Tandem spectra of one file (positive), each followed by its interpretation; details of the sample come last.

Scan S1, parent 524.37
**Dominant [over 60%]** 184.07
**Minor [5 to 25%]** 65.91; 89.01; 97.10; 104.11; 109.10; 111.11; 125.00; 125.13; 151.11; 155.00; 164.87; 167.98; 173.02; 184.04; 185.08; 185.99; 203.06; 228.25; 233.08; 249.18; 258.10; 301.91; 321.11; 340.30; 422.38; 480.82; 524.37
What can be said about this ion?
Ion formula probably C26H55NO7P+. Estimated probability 0.68. Elutes at 6.7 min.

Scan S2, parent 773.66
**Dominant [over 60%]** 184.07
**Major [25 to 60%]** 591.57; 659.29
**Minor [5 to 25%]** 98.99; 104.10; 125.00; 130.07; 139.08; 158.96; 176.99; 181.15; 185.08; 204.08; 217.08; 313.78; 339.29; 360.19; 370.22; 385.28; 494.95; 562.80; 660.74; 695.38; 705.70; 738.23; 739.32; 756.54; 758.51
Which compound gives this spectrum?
Likely the lipid SM 39:1;O2 (C44H89N2O6P, [M+H]+). Elutes at 7.9 min.

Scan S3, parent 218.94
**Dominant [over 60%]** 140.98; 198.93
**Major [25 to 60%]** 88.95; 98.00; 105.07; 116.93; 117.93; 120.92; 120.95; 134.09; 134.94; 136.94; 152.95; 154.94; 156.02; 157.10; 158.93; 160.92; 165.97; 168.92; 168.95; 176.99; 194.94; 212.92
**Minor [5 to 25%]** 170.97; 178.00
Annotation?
Reads as inorganic or metal-containing ion. Estimated probability 0.65. Elutes at 1.2 min.

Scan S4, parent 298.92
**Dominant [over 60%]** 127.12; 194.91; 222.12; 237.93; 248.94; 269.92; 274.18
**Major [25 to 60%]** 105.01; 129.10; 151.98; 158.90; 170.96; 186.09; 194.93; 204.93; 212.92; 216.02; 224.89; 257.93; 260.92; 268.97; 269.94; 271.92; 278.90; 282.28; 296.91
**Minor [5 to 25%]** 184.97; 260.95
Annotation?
Reads as inorganic or metal-containing ion. Estimated probability 0.65. Elutes at 1.2 min.

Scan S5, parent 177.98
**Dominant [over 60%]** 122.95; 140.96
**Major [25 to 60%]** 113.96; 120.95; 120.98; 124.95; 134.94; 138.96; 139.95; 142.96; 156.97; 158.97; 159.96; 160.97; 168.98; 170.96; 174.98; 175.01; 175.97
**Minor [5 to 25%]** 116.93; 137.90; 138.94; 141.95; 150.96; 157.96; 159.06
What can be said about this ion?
Reads as inorganic or metal-containing ion. Estimated probability 0.65. Elutes at 2.4 min.

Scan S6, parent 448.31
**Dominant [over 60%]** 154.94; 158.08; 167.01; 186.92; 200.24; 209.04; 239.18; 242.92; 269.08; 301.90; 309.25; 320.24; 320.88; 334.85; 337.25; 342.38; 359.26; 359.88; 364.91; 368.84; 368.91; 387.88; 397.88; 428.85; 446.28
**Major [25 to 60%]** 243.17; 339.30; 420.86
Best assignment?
Ion formula probably C26H42NO5+. Another ion of the same compound would help confirm this. Elutes at 4.4 min.

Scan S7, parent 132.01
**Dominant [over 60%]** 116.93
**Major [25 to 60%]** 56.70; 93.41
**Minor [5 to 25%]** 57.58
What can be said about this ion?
Reads as inorganic or metal-containing ion. A better scan would help confirm this. Estimated probability 0.74. Elutes at 1.5 min.

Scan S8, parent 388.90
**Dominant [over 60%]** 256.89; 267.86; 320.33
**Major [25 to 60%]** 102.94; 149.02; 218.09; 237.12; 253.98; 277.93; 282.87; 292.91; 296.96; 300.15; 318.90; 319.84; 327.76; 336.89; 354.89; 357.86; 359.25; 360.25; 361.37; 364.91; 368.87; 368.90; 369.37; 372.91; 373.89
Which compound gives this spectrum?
Reads as inorganic or metal-containing ion. Estimated probability 0.65. Elutes at 2.5 min.

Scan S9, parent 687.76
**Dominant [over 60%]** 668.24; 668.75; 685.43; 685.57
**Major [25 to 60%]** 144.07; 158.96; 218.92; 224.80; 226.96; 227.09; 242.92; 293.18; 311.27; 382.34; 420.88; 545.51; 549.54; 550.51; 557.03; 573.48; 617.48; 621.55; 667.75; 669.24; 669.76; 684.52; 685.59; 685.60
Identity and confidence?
Reads as inorganic or metal-containing ion. Estimated probability 0.65. Elutes at 10.3 min.

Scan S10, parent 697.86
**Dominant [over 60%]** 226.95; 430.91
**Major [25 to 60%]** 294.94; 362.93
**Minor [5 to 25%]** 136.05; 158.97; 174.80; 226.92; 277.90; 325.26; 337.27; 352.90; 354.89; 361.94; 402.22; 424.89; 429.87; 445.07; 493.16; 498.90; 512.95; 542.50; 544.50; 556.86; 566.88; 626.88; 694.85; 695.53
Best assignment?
Reads as inorganic or metal-containing ion. Estimated probability 0.65. Elutes at 13.1 min.

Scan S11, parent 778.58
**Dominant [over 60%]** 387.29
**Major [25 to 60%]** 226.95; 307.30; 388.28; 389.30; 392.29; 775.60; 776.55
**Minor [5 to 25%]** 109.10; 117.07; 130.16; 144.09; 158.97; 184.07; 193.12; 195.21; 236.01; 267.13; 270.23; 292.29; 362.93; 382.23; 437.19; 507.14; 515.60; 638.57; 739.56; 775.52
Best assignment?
Ion formula probably C45H81NO7P+. Estimated probability 0.58. Elutes at 10.6 min.

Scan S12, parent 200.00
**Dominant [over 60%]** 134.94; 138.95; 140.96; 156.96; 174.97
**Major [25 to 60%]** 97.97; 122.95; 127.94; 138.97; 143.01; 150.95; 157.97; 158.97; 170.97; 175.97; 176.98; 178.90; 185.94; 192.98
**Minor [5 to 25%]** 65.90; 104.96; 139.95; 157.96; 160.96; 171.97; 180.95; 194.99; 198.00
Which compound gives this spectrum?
Reads as inorganic or metal-containing ion. Estimated probability 0.65. Elutes at 1.8 min.

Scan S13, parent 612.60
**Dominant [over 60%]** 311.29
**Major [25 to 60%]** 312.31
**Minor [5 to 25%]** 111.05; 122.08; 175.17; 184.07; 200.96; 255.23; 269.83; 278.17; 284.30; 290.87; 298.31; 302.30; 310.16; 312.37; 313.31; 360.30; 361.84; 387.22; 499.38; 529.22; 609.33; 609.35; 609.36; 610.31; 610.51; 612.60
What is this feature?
Ion formula probably C38H78NO4+. Estimated probability 0.56. Elutes at 9.2 min.
Chance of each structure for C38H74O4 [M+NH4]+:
- Glycol distearate, CCCCCCCCCCCCCCCCCC(=O)OCCOC(=O)CCCCCCCCCCCCCCCCC, p=0.47
- not listed, p=0.53

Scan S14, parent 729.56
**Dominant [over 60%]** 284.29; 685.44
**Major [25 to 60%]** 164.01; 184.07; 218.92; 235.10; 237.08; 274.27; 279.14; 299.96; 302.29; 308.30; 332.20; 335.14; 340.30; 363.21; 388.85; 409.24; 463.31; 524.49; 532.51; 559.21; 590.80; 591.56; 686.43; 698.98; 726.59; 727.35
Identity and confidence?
Ion formula probably C41H79NO7P+. What was isolated is the M+1 isotope of that ion. Elutes at 10.0 min.

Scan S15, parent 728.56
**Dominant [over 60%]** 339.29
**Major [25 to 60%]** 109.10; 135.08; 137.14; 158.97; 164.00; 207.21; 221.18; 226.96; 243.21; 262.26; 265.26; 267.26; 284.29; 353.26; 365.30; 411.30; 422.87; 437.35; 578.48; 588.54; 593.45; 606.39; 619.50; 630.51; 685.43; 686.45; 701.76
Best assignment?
Ion formula probably C41H79NO7P+. Elutes at 10.2 min.

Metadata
Organism listed for the study: Bryozoan and Tunicates
Acquired on: maXis
Study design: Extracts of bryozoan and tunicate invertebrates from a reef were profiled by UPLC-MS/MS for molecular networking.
Preparation in this study: Invertebrate extracts analysed by UPLC-MS/MS on a maXis instrument.
Material: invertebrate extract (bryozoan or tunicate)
Method: UPLC-MS/MS, maXis
Dataset: Moorea Reef Invertebrate Interactions UPLC MS/MS
